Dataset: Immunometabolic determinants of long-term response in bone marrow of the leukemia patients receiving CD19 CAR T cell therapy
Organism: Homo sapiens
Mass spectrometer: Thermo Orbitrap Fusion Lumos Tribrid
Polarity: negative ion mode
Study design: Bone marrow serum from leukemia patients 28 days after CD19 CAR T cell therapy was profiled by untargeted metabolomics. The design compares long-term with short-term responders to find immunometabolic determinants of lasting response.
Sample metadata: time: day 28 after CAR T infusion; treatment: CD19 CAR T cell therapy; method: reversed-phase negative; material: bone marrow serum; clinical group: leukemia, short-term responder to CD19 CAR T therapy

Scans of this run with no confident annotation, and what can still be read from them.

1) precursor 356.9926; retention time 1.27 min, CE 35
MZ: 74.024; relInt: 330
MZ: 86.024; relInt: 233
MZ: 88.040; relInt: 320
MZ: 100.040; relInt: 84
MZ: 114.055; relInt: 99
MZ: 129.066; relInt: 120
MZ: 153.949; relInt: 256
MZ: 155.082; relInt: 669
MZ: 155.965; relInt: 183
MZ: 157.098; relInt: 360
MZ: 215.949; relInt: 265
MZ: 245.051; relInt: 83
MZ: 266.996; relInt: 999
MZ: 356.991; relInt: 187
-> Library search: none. No formula scored well.

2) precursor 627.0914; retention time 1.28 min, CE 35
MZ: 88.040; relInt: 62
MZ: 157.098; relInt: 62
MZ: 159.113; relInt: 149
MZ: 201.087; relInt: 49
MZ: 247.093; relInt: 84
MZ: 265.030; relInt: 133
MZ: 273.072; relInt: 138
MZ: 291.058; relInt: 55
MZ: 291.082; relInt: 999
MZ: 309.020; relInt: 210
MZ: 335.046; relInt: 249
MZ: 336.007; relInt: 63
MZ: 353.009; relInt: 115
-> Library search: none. Candidate ion formulas, none certain: C19H23N4O20- (score 0.12, explains 100%).

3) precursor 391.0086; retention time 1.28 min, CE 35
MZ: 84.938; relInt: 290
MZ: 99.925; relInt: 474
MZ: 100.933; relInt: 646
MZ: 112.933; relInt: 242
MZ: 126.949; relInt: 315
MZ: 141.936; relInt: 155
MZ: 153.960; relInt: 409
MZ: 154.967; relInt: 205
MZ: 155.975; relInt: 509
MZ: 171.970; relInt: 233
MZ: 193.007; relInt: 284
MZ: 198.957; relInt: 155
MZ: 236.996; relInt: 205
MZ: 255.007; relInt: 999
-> Likely inorganic or metal-containing ion.

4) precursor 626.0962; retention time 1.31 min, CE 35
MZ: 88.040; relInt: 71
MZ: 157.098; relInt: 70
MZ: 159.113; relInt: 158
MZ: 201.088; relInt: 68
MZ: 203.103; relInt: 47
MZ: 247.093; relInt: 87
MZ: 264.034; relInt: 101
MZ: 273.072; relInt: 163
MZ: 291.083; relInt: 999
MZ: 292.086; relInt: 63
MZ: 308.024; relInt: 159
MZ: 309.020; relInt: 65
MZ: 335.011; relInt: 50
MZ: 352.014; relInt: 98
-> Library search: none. No formula scored well.

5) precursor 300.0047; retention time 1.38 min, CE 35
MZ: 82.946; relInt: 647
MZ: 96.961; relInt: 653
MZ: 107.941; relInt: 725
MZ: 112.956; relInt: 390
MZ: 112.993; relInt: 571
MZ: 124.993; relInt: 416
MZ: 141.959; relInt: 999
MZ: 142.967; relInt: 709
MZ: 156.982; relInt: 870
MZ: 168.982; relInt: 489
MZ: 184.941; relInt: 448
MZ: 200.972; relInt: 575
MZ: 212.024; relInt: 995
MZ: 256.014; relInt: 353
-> Likely inorganic or metal-containing ion.

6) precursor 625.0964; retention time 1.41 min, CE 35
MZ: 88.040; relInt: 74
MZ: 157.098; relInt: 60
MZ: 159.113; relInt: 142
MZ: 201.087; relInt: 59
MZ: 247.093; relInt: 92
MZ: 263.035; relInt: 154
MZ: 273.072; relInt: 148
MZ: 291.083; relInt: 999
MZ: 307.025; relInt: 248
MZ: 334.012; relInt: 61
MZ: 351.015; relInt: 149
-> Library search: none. No formula scored well.

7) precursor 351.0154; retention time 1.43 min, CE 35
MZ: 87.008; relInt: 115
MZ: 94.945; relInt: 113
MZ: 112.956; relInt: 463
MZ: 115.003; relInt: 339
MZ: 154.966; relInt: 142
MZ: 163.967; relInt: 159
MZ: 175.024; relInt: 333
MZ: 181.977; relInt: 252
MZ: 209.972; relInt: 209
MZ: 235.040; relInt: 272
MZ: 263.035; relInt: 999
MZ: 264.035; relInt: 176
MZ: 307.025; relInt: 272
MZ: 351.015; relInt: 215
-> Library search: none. Candidate ion formulas, none certain: C12H13Cl2N2O6- (score 0.21, explains 86%).

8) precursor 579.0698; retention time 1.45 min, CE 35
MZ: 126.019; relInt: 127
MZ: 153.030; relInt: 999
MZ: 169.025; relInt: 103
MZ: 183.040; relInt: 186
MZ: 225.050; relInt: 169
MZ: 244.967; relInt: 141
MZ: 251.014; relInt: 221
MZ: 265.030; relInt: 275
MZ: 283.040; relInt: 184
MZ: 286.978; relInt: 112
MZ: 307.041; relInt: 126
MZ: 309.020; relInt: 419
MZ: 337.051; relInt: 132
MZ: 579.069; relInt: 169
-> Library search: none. No formula scored well.

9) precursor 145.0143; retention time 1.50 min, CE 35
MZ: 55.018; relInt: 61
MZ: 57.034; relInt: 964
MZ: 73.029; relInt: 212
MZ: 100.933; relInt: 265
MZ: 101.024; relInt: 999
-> [M-H]- of C5H6O5; best candidate, uncertain: Alpha-ketoglutaric acid, O=C(O)CCC(=O)C(=O)O.
Possible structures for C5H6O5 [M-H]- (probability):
- Alpha-ketoglutaric acid, O=C(O)CCC(=O)C(=O)O: 51%
- 2-formyl-2-methylpropanedioic acid, CC(C=O)(C(=O)O)C(=O)O: 3%
- something else: 46%
Assigned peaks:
- 55.018 C3H3O- (loss of C2H2O4)
- 57.034 C3H5O- (loss of C2O4)
- 73.029 C3H5O2- (loss of C2O3)
- 101.024 C4H5O3- (loss of CO2)

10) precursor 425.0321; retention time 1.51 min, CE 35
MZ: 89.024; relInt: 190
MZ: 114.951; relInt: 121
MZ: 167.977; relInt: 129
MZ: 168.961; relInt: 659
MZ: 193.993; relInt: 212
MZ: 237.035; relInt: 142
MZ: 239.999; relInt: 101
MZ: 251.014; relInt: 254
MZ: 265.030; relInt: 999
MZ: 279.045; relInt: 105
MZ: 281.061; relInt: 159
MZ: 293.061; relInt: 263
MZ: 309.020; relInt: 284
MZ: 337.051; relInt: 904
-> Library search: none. Candidate ion formulas, none certain: C12H13N2O15- (score 0.81, explains 93%). Top candidate: [M-H]- of C12H14N2O15. Assuming C12H13N2O15-: main product ions: 337.051 C10H13N2O11-, 309.020 C8H9N2O11-, 293.061 C9H13N2O9-, 279.045 C8H11N2O9-, 265.030 C7H9N2O9-, 251.014 C6H7N2O9-, 239.999 C5H6NO10-, 237.035 C6H9N2O8-, 193.993 C4H4NO8-, 168.961 C2HO9-, 167.977 C2H2NO8-, 89.024 C3H5O3-.

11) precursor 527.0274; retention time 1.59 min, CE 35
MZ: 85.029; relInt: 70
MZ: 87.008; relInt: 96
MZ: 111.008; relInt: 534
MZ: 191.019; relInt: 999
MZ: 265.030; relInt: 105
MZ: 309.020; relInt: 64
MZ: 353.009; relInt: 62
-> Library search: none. Candidate ion formulas, none certain: C15H15N2O19- (score 0.90, explains 93%). Top candidate: [M-H]- of C15H16N2O19. Assuming C15H15N2O19-: fragments: 353.009 C9H9N2O13-, 309.020 C8H9N2O11-, 265.030 C7H9N2O9-, 191.019 C6H7O7-, 111.008 C5H3O3-, 87.008 C3H3O3-, 85.029 C4H5O2-.

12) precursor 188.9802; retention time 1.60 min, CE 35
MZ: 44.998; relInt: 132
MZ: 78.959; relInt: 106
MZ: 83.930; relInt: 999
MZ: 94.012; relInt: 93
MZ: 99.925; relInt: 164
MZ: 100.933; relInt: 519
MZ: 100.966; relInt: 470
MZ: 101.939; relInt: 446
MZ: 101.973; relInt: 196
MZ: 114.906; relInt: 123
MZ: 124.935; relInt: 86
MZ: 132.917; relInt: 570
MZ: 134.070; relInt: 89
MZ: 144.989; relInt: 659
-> Likely inorganic or metal-containing ion.

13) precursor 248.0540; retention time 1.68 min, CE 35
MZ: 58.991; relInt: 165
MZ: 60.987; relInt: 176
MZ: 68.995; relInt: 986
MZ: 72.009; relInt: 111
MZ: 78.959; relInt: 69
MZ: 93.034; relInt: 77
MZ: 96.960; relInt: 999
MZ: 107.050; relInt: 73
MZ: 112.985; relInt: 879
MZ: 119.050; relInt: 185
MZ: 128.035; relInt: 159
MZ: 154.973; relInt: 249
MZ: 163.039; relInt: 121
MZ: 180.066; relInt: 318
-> Ion formula C10H11NNaO5-; adduct and structure open. This ion alone may not settle the call.
Assigned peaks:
- 68.995 CH2NaO2- (loss of C9H9NO3)
- 72.009 C2H2NO2- (loss of C8H9NaO3)
- 93.034 C6H5O- (loss of C4H6NNaO4)
- 107.050 C7H7O- (loss of C3H4NNaO4)
- 112.985 C2H2NaO4- (loss of C8H9NO)
- 119.050 C8H7O- (loss of C2H4NNaO4)
- 128.035 C5H6NO3- (loss of C5H5NaO2)
- 163.039 C9H7O3- (loss of CH4NNaO2)
- 180.066 C9H10NO3- (loss of CHNaO2)

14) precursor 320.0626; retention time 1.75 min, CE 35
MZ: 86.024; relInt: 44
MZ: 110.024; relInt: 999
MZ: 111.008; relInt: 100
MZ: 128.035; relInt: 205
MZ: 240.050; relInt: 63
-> Tentatively O=C(O)CCC(NC(=O)C(O)(CC(=O)O)CC(=O)O)C(=O)O or a related isomer (C11H15NO10, [M-H]-).
Possible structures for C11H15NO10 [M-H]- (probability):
- O=C(O)CCC(NC(=O)CC(O)(CC(=O)O)C(=O)O)C(=O)O: 30%
- O=C(O)CCC(NC(=O)C(O)(CC(=O)O)CC(=O)O)C(=O)O: 30%
- something else: 40%
Assigned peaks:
- 86.024 C3H4NO2-
- 110.024 C5H4NO2-
- 111.008 C5H3O3-
- 128.035 C5H6NO3- (loss of C6H8O7)
- 240.050 C10H10NO6- (loss of CH4O4)

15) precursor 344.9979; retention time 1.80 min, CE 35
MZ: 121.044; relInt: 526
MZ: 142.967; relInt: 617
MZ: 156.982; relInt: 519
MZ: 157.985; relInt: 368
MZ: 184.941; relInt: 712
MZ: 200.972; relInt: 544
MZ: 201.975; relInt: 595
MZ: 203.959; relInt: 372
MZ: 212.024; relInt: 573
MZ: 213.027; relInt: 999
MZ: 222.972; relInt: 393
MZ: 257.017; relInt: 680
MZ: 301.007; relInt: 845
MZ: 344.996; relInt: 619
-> Likely inorganic or metal-containing ion.

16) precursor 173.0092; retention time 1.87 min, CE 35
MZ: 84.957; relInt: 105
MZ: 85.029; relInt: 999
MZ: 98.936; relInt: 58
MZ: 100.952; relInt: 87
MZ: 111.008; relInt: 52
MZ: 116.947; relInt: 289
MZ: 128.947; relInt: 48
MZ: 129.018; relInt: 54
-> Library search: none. Candidate ion formulas, none certain: C6H5O6- (score 0.90, explains 44%). Top candidate: [M-H]- of C6H6O6. Assuming C6H5O6-: peaks explained: 129.018 C5H5O4-, 111.008 C5H3O3-, 85.029 C4H5O2-.

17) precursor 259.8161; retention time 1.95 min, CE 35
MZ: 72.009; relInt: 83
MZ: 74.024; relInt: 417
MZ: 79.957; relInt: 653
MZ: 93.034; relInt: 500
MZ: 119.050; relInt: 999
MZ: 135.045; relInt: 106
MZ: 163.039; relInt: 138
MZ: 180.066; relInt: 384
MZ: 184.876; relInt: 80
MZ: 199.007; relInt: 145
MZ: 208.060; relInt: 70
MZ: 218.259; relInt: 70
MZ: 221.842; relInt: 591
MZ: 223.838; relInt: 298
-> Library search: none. No formula scored well. Precursor loses HCl to 223.838.

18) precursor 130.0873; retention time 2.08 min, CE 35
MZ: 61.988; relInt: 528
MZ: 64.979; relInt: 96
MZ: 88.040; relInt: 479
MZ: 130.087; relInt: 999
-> Ion formula C6H12NO2-; adduct and structure open.

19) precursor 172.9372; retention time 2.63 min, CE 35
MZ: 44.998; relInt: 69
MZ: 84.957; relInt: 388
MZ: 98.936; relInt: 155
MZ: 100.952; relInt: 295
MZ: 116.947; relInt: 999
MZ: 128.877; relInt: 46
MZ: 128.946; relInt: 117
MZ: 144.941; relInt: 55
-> Likely inorganic or metal-containing ion.

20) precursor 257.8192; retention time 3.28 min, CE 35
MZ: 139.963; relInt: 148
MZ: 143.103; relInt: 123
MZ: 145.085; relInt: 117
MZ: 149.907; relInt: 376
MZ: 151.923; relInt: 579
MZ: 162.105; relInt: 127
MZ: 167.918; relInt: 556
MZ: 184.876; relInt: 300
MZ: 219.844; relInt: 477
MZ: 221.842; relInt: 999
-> Likely inorganic or metal-containing ion.

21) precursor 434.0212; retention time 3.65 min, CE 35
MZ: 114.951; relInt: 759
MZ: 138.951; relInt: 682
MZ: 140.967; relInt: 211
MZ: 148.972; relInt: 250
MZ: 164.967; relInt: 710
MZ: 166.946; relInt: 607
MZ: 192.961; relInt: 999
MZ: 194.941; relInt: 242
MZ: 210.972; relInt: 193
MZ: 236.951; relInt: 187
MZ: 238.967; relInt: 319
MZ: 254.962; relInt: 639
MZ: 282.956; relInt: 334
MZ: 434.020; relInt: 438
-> Likely inorganic or metal-containing ion.

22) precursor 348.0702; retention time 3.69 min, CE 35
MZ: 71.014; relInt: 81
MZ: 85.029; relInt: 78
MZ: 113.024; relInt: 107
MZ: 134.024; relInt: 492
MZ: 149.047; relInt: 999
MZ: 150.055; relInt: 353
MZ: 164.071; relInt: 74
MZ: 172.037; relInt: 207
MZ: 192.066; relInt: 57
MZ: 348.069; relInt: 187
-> Likely Acetaminophen glucuronide, CC(=O)Nc1ccc(OC2OC(C(=O)O)C(O)C(O)C2O)cc1 or a close isomer (C14H17NO8, [M+Na-2H]-). This ion alone may not settle the call.
Assigned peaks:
- 71.014 C3H3O2-
- 85.029 C4H5O2-
- 113.024 C5H5O3-
- 134.024 C7H4NO2-
- 149.047 C8H7NO2-•
- 150.055 C8H8NO2- (loss of C6H7NaO6)
- 164.071 C9H10NO2- (loss of C5H5NaO6)
- 172.037 C8H7NNaO2- (loss of C6H8O6)
- 192.066 C10H10NO3- (loss of C4H5NaO5)
- 348.069 precursor

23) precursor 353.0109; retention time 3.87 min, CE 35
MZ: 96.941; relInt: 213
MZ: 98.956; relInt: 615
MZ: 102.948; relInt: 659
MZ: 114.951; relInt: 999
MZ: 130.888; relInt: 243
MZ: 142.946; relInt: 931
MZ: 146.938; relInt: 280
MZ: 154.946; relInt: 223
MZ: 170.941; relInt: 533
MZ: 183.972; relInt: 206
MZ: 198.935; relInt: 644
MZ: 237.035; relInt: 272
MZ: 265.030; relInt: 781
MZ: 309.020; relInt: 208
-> Likely inorganic or metal-containing ion.

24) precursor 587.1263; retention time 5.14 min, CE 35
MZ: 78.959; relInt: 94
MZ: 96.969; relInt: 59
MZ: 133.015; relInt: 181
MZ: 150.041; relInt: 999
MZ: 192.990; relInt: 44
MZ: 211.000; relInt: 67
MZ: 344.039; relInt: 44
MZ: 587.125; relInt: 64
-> Tentatively Nc1ccn(C2OC(COP(=O)(O)OC3C(CO)OC(n4cnc5c(=O)[nH]c(N)nc54)C3O)C(O)C2O)c(=O)n1 or a related isomer (C19H25N8O12P, [M-H]-).
Possible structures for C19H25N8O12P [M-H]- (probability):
- Nc1ccn(C2OC(COP(=O)(O)OC3C(CO)OC(n4cnc5c(=O)[nH]c(N)nc54)C3O)C(O)C2O)c(=O)n1: 42%
- Nc1ccn(C2OC(CO)C(OP(=O)(O)OCC3OC(n4cnc5c(=O)[nH]c(N)nc54)C(O)C3O)C2O)c(=O)n1: 24%
- N=c1ccn(C2OC(CO)C(O)C2OP(=O)(O)OCC2OC(n3cnc4c(O)nc(=N)[nH]c43)C(O)C2O)c(O)n1: 8%
- Nc1ccn(C2OC(COP(=O)(O)OC3C(O)C(CO)OC3n3cnc4c(=O)[nH]c(N)nc43)C(O)C2O)c(=O)n1: 4%
- Nc1ccn(C2OC(COP(=O)(O)OCC3OC(n4cnc5c(=O)[nH]c(N)nc54)C(O)C3O)C(O)C2O)c(=O)n1: 4%
- something else: 18%
Assigned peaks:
- 78.959 O3P-
- 96.969 H2O4P-
- 150.041 C5H4N5O-
- 192.990 C5H6O6P-
- 211.000 C5H8O7P-
- 587.125 precursor

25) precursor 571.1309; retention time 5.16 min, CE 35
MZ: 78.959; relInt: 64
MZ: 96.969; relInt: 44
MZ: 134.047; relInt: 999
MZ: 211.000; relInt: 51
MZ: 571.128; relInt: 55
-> Tentatively Nc1ccn(C2OC(COP(=O)(O)OC3C(CO)OC(n4cnc5c(N)ncnc54)C3O)C(O)C2O)c(=O)n1 or a related isomer (C19H25N8O11P, [M-H]-). Likely class: Pyrimidine nucleotides.
Possible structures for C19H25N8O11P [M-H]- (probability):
- Nc1ccn(C2OC(COP(=O)(O)OC3C(CO)OC(n4cnc5c(N)ncnc54)C3O)C(O)C2O)c(=O)n1: 28%
- CpA, Nc1ccn(C2OC(CO)C(OP(=O)(O)OCC3OC(n4cnc5c(N)ncnc54)C(O)C3O)C2O)c(=O)n1: 20%
- Nc1ccn(C2OC(CO)C(O)C2OP(=O)(O)OCC2OC(n3cnc4c(N)ncnc43)C(O)C2O)c(=O)n1: 13%
- Nc1ccn(C2OC(COP(=O)(O)OC3C(O)C(CO)OC3n3cnc4c(N)ncnc43)C(O)C2O)c(=O)n1: 7%
- something else: 32%
Assigned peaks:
- 78.959 O3P-
- 96.969 H2O4P-
- 134.047 C5H4N5-
- 211.000 C5H8O7P-
- 571.128 precursor

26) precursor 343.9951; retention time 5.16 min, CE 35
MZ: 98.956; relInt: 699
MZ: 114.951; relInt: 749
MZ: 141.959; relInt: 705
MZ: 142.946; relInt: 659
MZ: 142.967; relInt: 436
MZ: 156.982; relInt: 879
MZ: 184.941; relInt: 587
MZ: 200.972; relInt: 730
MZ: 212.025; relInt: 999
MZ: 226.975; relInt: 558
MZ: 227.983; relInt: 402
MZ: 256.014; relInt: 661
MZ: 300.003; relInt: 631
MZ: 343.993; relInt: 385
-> Likely inorganic or metal-containing ion.

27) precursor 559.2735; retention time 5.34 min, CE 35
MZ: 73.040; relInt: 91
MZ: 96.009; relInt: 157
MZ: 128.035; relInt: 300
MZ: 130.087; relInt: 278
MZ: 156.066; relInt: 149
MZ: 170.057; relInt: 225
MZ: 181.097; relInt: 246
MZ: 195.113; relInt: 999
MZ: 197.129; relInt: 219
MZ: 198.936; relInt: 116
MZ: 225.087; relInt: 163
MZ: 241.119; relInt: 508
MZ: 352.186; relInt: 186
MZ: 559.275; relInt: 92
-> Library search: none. No formula scored well.

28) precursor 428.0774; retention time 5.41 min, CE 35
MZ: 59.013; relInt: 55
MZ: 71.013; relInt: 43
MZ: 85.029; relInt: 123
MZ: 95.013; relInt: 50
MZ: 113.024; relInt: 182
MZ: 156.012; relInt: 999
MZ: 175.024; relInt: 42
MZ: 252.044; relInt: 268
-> Tentatively Cc1cc(N(C2OC(C(=O)O)C(O)C(O)C2O)S(=O)(=O)c2ccc(N)cc2)no1 or a related isomer (C16H19N3O9S, [M-H]-). Likely class: Organooxygen compounds.
Possible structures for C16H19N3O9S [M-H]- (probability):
- Cc1cc(N(C2OC(C(=O)O)C(O)C(O)C2O)S(=O)(=O)c2ccc(N)cc2)no1: 38%
- something else: 62%
Assigned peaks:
- 59.013 C2H3O2-
- 71.013 C3H3O2-
- 85.029 C4H5O2-
- 95.013 C5H3O2-
- 113.024 C5H5O3-
- 156.012 C6H6NO2S-
- 175.024 C6H7O6-
- 252.044 C10H10N3O3S- (loss of C6H8O6)

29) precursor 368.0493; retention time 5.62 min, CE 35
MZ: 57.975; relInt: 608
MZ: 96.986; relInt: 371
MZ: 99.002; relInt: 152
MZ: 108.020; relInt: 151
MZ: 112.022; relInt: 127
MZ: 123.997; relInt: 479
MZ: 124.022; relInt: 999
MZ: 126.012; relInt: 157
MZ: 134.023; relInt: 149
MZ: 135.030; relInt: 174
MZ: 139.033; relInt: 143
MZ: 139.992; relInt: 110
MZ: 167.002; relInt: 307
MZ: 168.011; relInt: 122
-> Likely formula C13H15N5O4S2 ([M-H]-, ion C13H14N5O4S2-).
Possible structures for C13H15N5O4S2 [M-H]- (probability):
- CC1OC(=O)C2=C1CSC(CNC(=O)C(=NO)c1csc(N)n1)N2: 15%
- something else: 85%
Assigned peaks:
- 57.975 CNS-
- 96.986 C3HN2S-
- 99.002 C3H3N2S-
- 108.020 C4H2N3O-
- 112.022 C5H6NS-
- 123.997 C4H2N3S-
- 124.022 C6H6NS-
- 126.012 C4H4N3S-
- 139.033 C6H7N2S-
- 139.992 C4H2N3OS-
- 167.002 C5H3N4OS-
- 168.011 C7H6NO2S-
